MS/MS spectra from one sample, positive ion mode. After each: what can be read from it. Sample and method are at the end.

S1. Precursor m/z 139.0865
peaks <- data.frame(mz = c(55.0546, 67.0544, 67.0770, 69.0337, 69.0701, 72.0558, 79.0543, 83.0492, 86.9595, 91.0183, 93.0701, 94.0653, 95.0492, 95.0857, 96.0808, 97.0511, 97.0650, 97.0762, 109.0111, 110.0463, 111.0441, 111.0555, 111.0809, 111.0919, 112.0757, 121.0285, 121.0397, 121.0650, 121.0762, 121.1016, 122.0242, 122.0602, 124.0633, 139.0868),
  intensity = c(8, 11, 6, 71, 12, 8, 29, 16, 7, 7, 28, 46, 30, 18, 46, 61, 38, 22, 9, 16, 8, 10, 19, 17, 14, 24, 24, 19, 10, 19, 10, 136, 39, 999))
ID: Precursor loses NH3 to 122.0602, C2H2O to 97.0762, HNCO to 96.0808, CH3NO to 94.0653. Likely formula C7H10N2O ([M+H]+, ion C7H11N2O+). (p = 0.85). Retention 6.4 min.

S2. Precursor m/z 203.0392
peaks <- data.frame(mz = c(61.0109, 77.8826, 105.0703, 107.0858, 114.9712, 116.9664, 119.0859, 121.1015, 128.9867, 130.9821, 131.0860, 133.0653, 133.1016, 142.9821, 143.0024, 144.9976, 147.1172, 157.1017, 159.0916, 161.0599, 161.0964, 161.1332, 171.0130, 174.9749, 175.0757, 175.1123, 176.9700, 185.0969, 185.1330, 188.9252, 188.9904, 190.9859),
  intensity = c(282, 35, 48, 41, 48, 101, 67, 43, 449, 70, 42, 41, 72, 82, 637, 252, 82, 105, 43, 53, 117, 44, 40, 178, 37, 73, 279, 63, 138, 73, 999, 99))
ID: Formula: undetermined. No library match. Retention 6.4 min.

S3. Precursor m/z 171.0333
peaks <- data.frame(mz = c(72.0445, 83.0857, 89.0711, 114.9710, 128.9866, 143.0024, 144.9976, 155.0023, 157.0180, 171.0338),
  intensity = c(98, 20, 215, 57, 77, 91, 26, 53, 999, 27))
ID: Probably not a sample metabolite as such: calcium adduct ion, CaC7H10NNa+. (p = 0.72). Retention 6.4 min.

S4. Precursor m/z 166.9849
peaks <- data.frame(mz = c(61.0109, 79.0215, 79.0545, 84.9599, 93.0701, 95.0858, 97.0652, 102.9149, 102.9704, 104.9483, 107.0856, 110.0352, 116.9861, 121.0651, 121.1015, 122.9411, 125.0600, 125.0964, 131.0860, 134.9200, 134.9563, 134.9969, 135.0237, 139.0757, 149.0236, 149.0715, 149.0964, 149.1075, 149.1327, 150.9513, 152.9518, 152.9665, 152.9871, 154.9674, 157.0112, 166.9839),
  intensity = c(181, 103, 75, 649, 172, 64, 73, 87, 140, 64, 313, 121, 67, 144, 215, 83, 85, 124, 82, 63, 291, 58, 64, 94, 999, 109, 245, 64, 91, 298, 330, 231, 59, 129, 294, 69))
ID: Formula: undetermined. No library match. Retention 6.4 min.

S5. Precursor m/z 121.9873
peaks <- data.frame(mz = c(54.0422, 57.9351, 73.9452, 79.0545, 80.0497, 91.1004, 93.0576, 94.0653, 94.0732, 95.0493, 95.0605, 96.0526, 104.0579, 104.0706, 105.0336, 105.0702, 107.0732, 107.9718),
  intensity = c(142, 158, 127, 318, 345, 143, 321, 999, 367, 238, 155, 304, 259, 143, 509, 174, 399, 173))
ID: Formula: undetermined. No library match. Retention 6.5 min.

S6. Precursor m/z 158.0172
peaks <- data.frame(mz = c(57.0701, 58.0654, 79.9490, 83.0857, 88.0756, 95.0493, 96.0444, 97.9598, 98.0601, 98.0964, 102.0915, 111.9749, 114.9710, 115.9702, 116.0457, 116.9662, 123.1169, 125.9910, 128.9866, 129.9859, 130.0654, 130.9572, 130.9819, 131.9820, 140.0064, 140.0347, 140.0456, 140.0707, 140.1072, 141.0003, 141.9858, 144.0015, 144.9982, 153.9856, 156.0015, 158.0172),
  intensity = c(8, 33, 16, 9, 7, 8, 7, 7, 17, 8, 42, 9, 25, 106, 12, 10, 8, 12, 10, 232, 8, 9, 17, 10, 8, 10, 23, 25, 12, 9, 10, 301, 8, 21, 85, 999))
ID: Likely metal adduct ion. (p = 0.65). Retention 6.5 min.

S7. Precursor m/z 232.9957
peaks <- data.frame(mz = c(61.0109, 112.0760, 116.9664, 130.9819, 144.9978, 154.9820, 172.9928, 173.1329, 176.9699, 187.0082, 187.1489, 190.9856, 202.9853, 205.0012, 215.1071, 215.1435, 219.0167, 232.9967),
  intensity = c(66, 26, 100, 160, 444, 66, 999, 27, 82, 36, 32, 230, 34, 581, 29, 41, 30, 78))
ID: Precursor loses CO to 205.0012, C2H2O to 190.9856. Formula: undetermined. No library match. Retention 6.5 min.

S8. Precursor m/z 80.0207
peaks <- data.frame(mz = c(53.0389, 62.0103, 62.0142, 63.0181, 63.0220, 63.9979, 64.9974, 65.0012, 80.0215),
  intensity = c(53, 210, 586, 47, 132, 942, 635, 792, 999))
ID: Precursor loses H2O to 62.0103. Formula: undetermined. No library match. Retention 6.5 min.

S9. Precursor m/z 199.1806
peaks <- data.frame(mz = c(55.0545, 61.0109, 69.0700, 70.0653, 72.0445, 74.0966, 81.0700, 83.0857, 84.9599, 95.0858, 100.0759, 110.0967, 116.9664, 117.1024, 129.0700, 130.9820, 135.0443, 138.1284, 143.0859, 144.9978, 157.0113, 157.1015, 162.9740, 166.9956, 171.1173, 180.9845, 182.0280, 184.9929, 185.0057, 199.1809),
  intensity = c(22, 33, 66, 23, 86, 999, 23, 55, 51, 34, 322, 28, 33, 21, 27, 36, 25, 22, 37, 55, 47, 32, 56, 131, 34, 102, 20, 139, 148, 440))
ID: Likely formula C11H22N2O ([M+H]+, ion C11H23N2O+). This scan alone may not settle the call. (p = 0.89). Retention 6.5 min.

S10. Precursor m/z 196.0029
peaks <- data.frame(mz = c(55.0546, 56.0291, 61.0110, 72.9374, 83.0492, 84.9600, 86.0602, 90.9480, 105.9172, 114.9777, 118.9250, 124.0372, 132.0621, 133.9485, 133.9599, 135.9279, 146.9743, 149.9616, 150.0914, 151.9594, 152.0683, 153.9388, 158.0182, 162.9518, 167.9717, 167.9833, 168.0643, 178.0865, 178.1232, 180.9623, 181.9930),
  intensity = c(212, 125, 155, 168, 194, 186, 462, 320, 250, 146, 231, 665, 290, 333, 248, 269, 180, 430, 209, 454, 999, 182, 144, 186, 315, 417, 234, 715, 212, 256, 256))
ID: Likely inorganic or metal-containing ion. This scan alone may not settle the call. (p = 0.78). Retention 6.5 min.

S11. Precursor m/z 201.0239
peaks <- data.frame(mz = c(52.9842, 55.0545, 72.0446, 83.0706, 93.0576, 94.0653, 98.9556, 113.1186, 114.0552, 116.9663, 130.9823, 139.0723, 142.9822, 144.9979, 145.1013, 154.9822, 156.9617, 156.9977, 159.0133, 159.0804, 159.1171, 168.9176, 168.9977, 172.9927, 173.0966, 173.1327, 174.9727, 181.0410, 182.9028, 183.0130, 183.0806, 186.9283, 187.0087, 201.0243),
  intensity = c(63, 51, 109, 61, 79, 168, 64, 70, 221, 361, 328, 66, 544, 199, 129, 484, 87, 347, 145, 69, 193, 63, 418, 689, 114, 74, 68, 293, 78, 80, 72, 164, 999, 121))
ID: Precursor loses C2H4 to 172.9927, CH4O to 168.9977, C2H2O to 159.0133, C2H6O to 154.9822. Formula: undetermined. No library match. Retention 6.6 min.

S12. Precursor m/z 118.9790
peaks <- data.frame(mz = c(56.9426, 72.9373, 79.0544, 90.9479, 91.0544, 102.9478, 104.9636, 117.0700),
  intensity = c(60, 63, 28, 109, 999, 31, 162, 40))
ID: Precursor loses C2H4 to 90.9479. Formula: undetermined. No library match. Retention 6.6 min.

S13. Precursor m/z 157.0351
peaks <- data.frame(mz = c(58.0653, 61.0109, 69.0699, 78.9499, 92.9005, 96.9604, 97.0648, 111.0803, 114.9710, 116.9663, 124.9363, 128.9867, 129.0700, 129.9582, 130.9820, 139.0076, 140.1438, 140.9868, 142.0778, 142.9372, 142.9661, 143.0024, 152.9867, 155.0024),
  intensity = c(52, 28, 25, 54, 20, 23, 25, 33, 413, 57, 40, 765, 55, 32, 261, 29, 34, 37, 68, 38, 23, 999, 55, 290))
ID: Tentative composition C4H13O2S2+. Another ion of the same compound would help confirm this. Retention 6.6 min.

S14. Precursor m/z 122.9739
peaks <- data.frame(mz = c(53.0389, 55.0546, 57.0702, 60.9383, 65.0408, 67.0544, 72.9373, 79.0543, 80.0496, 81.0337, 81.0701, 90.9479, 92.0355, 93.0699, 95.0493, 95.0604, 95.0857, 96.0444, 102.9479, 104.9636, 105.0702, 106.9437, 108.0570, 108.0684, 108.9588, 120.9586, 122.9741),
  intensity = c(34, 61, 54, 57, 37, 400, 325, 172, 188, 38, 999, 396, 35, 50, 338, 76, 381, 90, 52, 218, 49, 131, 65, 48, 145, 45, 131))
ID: Precursor loses H2O to 104.9636, CH4O to 90.9479. Formula: undetermined. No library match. Retention 6.6 min.

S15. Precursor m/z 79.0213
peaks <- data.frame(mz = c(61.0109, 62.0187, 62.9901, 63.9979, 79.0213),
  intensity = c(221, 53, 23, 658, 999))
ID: Precursor loses H2O to 61.0109. Dimethyl sulfoxide, C[S+](C)[O-]; C2H6OS, [M+H]+. No standard was run. (p = 0.90). Retention 6.6 min.
Ranked candidates for C2H6OS [M+H]+: Dimethyl sulfoxide, C[S+](C)[O-]: 0.90; none of these: 0.10

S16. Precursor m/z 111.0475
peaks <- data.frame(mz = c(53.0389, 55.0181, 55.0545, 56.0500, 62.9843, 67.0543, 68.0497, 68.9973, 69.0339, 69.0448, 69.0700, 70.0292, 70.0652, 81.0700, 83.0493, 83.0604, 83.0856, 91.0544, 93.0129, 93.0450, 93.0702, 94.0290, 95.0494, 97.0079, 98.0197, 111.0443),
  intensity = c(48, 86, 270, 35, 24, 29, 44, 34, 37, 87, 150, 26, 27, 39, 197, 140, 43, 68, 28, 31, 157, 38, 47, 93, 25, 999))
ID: Formula: undetermined. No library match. Retention 6.6 min.

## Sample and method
Acquired on: Q Exactive HF
Extract: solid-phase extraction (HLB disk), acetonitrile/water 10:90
Material: river surface water
Method: LC-HRMS Q Exactive HF, positive mode
Setting: river, Luxembourg monitoring
Title: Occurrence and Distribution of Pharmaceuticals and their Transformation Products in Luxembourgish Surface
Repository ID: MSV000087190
